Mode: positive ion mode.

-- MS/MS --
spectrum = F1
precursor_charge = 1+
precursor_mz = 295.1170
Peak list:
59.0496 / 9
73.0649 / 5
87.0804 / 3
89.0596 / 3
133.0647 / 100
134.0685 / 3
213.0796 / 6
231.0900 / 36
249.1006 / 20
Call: Best ion formula, uncertain: C15H19O6+. Elutes at 3.3 min.
Fragment ions: 133.0647 C9H9O+; 73.0649 C4H9O+; 59.0496 C3H7O+

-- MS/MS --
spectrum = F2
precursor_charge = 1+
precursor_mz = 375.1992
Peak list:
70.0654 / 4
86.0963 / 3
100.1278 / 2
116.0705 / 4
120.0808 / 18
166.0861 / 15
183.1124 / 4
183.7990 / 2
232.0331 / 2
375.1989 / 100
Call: Low-mass fragments fit 120.0808 C8H10N+, 116.0705 C5H10NO2+, 86.0963 C5H12N+, 70.0654 C4H8N+. Elutes at 3.1 min.

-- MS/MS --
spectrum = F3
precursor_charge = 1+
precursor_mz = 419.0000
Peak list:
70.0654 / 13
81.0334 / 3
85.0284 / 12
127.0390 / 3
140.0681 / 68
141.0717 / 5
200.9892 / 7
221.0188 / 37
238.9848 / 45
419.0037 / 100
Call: Low-mass fragments fit 85.0284 C4H5O2+, 70.0654 C4H8N+. Elutes at 2.2 min.

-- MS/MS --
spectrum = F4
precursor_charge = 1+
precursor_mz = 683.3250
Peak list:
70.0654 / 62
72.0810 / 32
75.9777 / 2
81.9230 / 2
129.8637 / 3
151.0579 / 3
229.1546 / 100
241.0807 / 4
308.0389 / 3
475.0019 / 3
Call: Likely formula C30H46N6O12 ([M+H]+, ion C30H47N6O12+). Elutes at 3.1 min.
Fragment ions: 229.1546 C11H21N2O3+; 72.0810 C4H10N+; 70.0654 C4H8N+

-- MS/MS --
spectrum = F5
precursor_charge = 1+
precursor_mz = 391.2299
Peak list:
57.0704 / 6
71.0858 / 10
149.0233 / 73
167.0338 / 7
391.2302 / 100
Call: The ion is C17H36NaO8+. This ion alone may not settle the call. Elutes at 3.1 min.

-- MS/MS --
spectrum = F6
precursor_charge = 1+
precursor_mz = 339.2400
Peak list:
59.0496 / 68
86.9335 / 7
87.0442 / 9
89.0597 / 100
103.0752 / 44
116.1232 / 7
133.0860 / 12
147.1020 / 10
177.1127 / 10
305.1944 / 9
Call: Low-mass fragments fit 147.1020 C7H15O3+, 133.0860 C6H13O3+, 89.0597 C4H9O2+, 87.0442 C4H7O2+, 59.0496 C3H7O+. Elutes at 3.3 min.

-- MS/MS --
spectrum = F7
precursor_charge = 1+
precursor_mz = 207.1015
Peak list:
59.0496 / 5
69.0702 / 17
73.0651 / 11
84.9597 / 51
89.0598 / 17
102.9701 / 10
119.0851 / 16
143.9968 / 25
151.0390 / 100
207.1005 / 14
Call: Likely formula C12H14O3 ([M+H]+, ion C12H15O3+). Elutes at 2.9 min.
Fragment ions: 207.1005 C12H15O3+ (precursor); 151.0390 C8H7O3+; 119.0851 C9H11+; 73.0651 C4H9O+; 69.0702 C5H9+; 59.0496 C3H7O+

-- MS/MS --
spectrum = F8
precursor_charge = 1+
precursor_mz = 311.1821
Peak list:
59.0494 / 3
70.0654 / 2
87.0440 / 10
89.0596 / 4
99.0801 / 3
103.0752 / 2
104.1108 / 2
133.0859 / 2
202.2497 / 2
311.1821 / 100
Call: Low-mass fragments fit 133.0859 C6H13O3+, 89.0596 C4H9O2+, 87.0440 C4H7O2+, 70.0654 C4H8N+, 59.0494 C3H7O+. Elutes at 2.9 min.

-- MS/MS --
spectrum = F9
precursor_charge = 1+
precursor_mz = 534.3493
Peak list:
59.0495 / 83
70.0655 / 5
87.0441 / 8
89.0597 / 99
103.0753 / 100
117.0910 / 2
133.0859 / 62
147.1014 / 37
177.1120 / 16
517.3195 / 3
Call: Likely COCCOCCOCCOCCOCCOCCOCCOCCOCCOCCOCCO (C23H48O12, [M+NH4]+). Elutes at 3.1 min.
Chance of each structure for C23H48O12 [M+NH4]+: COCCOCCOCCOCCOCCOCCOCCOCCOCCOCCOCCO, p=0.72; other, p=0.28
Fragment ions: 177.1120 C8H17O4+; 147.1014 C7H15O3+ from *CCOCCOCCOC; 133.0859 C6H13O3+; 103.0753 C5H11O2+ from *CCOCCOC; 89.0597 C4H9O2+; 87.0441 C4H7O2+; 59.0495 C3H7O+

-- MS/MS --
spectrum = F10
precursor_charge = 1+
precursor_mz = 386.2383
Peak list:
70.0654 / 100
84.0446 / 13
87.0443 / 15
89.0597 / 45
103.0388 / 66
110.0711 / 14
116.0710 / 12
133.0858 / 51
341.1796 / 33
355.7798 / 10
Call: The ion is C16H36NO9+. A better scan would help confirm this. Elutes at 2.2 min.
Fragment ions: 341.1796 C14H29O9+; 133.0858 C6H13O3+; 103.0388 C4H7O3+; 89.0597 C4H9O2+; 87.0443 C4H7O2+

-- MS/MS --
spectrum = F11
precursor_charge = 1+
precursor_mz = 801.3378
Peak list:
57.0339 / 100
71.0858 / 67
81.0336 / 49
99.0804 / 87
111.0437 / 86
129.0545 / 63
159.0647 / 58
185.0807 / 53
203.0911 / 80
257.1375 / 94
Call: Low-mass fragments fit 129.0545 C6H9O3+, 99.0804 C6H11O+, 81.0336 C5H5O+, 71.0858 C5H11+, 57.0339 C3H5O+. Elutes at 3.2 min.

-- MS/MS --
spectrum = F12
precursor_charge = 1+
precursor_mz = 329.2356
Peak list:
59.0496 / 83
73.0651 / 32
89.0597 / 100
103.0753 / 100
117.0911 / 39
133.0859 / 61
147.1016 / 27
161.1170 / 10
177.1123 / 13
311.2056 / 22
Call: Low-mass fragments fit 117.0911 C6H13O2+, 103.0753 C5H11O2+, 89.0597 C4H9O2+, 73.0651 C4H9O+, 59.0496 C3H7O+. Elutes at 2.7 min.

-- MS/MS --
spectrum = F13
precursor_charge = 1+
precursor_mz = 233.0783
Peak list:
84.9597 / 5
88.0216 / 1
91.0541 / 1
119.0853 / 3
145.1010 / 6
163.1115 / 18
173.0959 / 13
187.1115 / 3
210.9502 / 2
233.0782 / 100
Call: Reads as inorganic or metal-containing ion. A better scan would help confirm this. Elutes at 3.4 min.

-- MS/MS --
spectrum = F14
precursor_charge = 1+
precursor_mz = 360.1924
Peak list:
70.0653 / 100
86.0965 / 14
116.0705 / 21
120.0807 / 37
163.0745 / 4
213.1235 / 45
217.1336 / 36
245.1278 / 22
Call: [M+H]+ of C19H25N3O4; probably Phe-Pro-Pro, NC(Cc1ccccc1)C(=O)N1CCCC1C(=O)N1CCCC1C(=O)O or a near isomer. Elutes at 2.7 min.
Chance of each structure for C19H25N3O4 [M+H]+: Phe-Pro-Pro, NC(Cc1ccccc1)C(=O)N1CCCC1C(=O)N1CCCC1C(=O)O, p=0.74; other, p=0.26
Fragment ions: 245.1278 C14H17N2O2+; 217.1336 C13H17N2O+; 213.1235 C10H17N2O3+; 163.0745 C10H11O2+; 120.0807 C8H10N+; 116.0705 C5H10NO2+; 86.0965 C5H12N+; 70.0653 C4H8N+

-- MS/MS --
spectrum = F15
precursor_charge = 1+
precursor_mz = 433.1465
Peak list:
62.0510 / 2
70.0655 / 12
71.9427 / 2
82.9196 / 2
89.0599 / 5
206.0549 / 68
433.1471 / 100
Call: Low-mass fragments fit 89.0599 C4H9O2+, 70.0655 C4H8N+. Elutes at 2.8 min.

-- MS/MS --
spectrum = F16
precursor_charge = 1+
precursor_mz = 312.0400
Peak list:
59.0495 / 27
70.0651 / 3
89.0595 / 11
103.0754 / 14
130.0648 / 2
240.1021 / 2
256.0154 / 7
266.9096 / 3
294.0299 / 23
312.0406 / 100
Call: Losses from the precursor: H2O to 294.0299. Low-mass fragments fit 130.0648 C9H8N+, 103.0754 C5H11O2+, 89.0595 C4H9O2+, 70.0651 C4H8N+, 59.0495 C3H7O+. Elutes at 3.1 min.

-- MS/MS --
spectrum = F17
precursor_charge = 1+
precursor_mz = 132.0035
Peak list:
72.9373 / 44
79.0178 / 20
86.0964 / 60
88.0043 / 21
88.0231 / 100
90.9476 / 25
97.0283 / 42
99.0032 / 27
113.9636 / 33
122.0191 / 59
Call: No annotation. Elutes at 2.7 min.

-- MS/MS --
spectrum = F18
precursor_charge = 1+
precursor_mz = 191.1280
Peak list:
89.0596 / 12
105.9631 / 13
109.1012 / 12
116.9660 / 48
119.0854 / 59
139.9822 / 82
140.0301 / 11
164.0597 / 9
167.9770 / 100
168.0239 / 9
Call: Best ion formula, uncertain: C9H19O4+. This ion alone may not settle the call. Much of the strong signal is not assigned to this ion. Elutes at 2.4 min.

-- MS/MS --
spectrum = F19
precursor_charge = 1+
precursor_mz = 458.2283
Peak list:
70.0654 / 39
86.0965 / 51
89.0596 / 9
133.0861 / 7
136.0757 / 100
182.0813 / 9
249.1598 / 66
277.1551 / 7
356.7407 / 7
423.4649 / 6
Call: Likely formula C24H31N3O6 ([M+H]+, ion C24H32N3O6+). Elutes at 3.0 min.
Chance of each structure for C24H31N3O6 [M+H]+: Tyr-Tyr-Leu, CC(C)CC(NC(=O)C(Cc1ccc(O)cc1)NC(=O)C(N)Cc1ccc(O)cc1)C(=O)O, p=0.06; Tyr-Leu-Tyr, CC(C)CC(NC(=O)C(N)Cc1ccc(O)cc1)C(=O)NC(Cc1ccc(O)cc1)C(=O)O, p=0.04; Tyr-Tyr-Ile, CCC(C)C(NC(=O)C(Cc1ccc(O)cc1)NC(=O)C(N)Cc1ccc(O)cc1)C(=O)O, p=0.03; other, p=0.87
Fragment ions: 277.1551 C15H21N2O3+; 249.1598 C14H21N2O2+; 182.0813 C9H12NO3+; 136.0757 C8H10NO+; 86.0965 C5H12N+; 70.0654 C4H8N+

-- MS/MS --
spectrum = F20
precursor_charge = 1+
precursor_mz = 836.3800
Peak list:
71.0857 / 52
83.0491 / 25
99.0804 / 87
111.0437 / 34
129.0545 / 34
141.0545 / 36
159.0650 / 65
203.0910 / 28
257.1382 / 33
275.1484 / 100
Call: Low-mass fragments fit 141.0545 C7H9O3+, 129.0545 C6H9O3+, 99.0804 C6H11O+, 83.0491 C5H7O+, 71.0857 C5H11+. Elutes at 3.0 min.

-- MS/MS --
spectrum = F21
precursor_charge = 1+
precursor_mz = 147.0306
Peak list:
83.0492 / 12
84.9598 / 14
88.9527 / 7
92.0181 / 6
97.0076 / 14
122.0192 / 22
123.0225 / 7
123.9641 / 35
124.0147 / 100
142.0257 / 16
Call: Low-mass fragments fit 83.0492 C5H7O+. Elutes at 3.3 min.

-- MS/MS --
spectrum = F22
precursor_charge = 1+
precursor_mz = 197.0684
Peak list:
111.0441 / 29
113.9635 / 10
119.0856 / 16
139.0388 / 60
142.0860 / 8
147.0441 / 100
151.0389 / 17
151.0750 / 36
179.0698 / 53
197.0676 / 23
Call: Not annotated. Elutes at 2.2 min.

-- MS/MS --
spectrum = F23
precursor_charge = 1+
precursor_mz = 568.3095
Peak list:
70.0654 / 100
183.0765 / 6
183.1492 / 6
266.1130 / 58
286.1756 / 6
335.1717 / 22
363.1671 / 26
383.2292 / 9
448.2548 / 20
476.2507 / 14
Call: Likely formula C25H41N7O8 ([M+H]+, ion C25H42N7O8+). Elutes at 2.6 min.
Fragment ions: 476.2507 C23H34N5O6+; 448.2548 C22H34N5O5+; 383.2292 C18H31N4O5+; 363.1671 C17H23N4O5+; 335.1717 C16H23N4O4+; 286.1756 C13H24N3O4+; 266.1130 C12H16N3O4+; 183.1492 C10H19N2O+; 183.0765 C8H11N2O3+; 70.0654 C4H8N+

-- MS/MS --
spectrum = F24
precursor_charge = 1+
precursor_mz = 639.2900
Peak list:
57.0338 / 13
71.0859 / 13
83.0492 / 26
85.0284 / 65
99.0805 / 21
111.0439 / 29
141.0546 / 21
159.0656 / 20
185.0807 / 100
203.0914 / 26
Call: Ranked ion formulas (unconfirmed): C34H43N2O10+ (85% of fragment height). Low-mass fragments fit 141.0546 C7H9O3+, 99.0805 C6H11O+, 85.0284 C4H5O2+, 83.0492 C5H7O+, 71.0859 C5H11+, 57.0338 C3H5O+. Elutes at 3.3 min.

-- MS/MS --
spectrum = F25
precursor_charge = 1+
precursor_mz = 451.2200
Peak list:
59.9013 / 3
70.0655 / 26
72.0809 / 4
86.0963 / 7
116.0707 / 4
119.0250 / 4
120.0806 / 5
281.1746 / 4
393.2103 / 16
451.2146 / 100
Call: Low-mass fragments fit 120.0806 C8H10N+, 116.0707 C5H10NO2+, 86.0963 C5H12N+, 72.0809 C4H10N+, 70.0655 C4H8N+. Elutes at 2.6 min.

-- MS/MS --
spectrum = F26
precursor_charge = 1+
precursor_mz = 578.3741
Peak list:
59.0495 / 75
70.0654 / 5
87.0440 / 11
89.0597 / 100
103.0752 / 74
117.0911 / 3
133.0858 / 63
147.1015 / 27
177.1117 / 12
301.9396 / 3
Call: Likely COCCOCCOCCOCCOCCOCCOCCOCCOCCOCCOCCOCCO (C25H52O13, [M+NH4]+). Likely class: Organooxygen compounds. Elutes at 3.2 min.
Chance of each structure for C25H52O13 [M+NH4]+: COCCOCCOCCOCCOCCOCCOCCOCCOCCOCCOCCOCCO, p=0.73; other, p=0.27
Fragment ions: 177.1117 C8H17O4+; 147.1015 C7H15O3+ from *CCOCCOCCOC; 133.0858 C6H13O3+; 103.0752 C5H11O2+ from *CCOCCOC; 89.0597 C4H9O2+; 87.0440 C4H7O2+; 59.0495 C3H7O+

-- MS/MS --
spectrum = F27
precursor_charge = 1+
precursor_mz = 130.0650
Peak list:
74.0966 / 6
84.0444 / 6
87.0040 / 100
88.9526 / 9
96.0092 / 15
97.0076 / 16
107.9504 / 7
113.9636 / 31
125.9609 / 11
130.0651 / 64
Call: Best ion formula, uncertain: C9H8N+. This spectrum alone may not be enough to confirm it. Much of the strong signal is not assigned to this ion. Elutes at 2.2 min.

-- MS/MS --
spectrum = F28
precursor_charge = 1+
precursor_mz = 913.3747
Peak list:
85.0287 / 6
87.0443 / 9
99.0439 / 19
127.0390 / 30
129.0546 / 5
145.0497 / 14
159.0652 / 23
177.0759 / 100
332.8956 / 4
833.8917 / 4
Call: Low-mass fragments fit 129.0546 C6H9O3+, 127.0390 C6H7O3+, 87.0443 C4H7O2+, 85.0287 C4H5O2+. Elutes at 2.7 min.

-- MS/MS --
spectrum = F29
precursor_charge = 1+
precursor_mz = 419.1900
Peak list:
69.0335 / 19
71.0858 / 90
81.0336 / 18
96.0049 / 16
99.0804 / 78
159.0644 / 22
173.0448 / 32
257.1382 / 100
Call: Ranked ion formulas (unconfirmed): C19H31O10+ (100% of fragment height). The first would be C19H30O10 as [M+H]+. If C19H31O10+: fragments: 257.1382 C13H21O5+, 173.0448 C7H9O5+, 159.0644 C7H11O4+, 99.0804 C6H11O+, 81.0336 C5H5O+, 71.0858 C5H11+, 69.0335 C4H5O+. Losses from the precursor: C6H10O5 to 257.1382. Elutes at 3.2 min.

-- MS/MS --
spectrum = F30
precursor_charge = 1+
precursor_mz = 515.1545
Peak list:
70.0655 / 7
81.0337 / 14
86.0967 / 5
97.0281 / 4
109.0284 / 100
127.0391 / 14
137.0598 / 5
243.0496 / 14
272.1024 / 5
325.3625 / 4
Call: Low-mass fragments fit 127.0391 C6H7O3+, 109.0284 C6H5O2+, 81.0337 C5H5O+, 70.0655 C4H8N+. Elutes at 3.2 min.

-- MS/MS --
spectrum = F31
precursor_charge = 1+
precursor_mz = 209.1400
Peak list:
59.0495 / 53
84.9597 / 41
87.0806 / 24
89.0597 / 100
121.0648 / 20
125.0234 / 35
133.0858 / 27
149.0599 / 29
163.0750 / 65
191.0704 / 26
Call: Low-mass fragments fit 133.0858 C6H13O3+, 89.0597 C4H9O2+, 87.0806 C5H11O+, 59.0495 C3H7O+. Elutes at 2.3 min.

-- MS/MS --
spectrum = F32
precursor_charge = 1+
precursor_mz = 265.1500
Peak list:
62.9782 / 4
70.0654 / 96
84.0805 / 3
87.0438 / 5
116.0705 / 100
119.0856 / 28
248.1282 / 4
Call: Ranked ion formulas (unconfirmed): C9H21N4O5+ (88% of fragment height). The first would be C9H20N4O5 as [M+H]+. If C9H21N4O5+: fragments: 116.0705 C5H10NO2+, 87.0438 C4H7O2+, 70.0654 C4H8N+. Elutes at 2.5 min.

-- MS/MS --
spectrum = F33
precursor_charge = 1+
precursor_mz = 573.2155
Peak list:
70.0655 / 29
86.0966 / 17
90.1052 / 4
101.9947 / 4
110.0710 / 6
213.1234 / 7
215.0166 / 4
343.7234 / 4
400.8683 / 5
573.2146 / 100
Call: Low-mass fragments fit 110.0710 C5H8N3+, 86.0966 C5H12N+, 70.0655 C4H8N+. Elutes at 2.2 min.

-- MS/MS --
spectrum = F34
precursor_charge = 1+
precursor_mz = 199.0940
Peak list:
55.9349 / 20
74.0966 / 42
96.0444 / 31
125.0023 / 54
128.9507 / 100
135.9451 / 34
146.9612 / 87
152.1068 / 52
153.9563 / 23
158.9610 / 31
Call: The ion is C8H16NaO4+. This ion alone may not settle the call. Much of the strong signal is not assigned to this ion. Elutes at 3.0 min.

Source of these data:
Species: Homo sapiens
Instrument: Q Exactive
Preparation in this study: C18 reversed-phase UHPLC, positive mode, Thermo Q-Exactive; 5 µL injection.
Time: 10:00
Method: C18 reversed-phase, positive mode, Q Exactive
Dataset: SEED - - part 1 Jan 2018
Tags: SEED, Human
Accession: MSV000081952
